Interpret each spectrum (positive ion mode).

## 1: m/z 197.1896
197.190 7 C13H25O+ precursor
182.101 16
179.180 16 C13H23+ (loss of H2O)
179.143 6
169.133 9
169.084 76
168.091 12
161.133 11
154.062 7
137.133 12 C10H17+ (loss of C3H8O)
123.117 79 C9H15+ (loss of C4H10O)
123.080 8
121.101 8
113.964 7
109.101 71 C8H13+ (loss of C5H12O)
98.060 7
97.101 36 C7H13+
95.085 100 C7H11+
83.086 35 C6H11+
81.070 61 C6H9+
Result: C13H25O+; most likely C13H24O as [M+H]+. No structure assigned. Estimated probability 0.75. Retention 4.2 min.

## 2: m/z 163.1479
163.148 99 C12H19+ precursor
145.101 11
139.982 12
135.117 18 C10H15+ (loss of C2H4)
135.080 6
132.080 4
121.101 36 C9H13+ (loss of C3H6)
121.065 5
107.086 80 C8H11+ (loss of C4H8)
105.033 100
95.085 20 C7H11+ (loss of C5H8)
93.070 32 C7H9+ (loss of C5H10)
91.054 4 C7H7+ (loss of C5H12)
81.070 23 C6H9+ (loss of C6H10)
79.054 15 C6H7+ (loss of C6H12)
Result: Ion formula C12H19+; adduct and structure open. Estimated probability 0.99. Retention 3.9 min.

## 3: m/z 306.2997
289.253 10
260.245 16
121.101 6 C9H13+
113.060 10
109.101 8 C8H13+
107.070 100 C4H11O3+
95.086 10 C7H11+
90.977 6
89.060 51
81.070 7 C6H9+
Result: Tentatively 2-(2-tridecoxyethoxy)ethanol, CCCCCCCCCCCCCOCCOCCO or a related isomer (C17H36O3, [M+NH4]+). Estimated probability 0.60. Retention 6.1 min.
Structure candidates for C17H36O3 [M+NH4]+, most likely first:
- 2-(2-tridecoxyethoxy)ethanol, CCCCCCCCCCCCCOCCOCCO 0.60
- none of these 0.40

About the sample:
Species: Homo sapiens
Instrument: Q Exactive
Sample: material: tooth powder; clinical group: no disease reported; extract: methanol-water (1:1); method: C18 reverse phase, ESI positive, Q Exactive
Project: phase2 1000 teeth
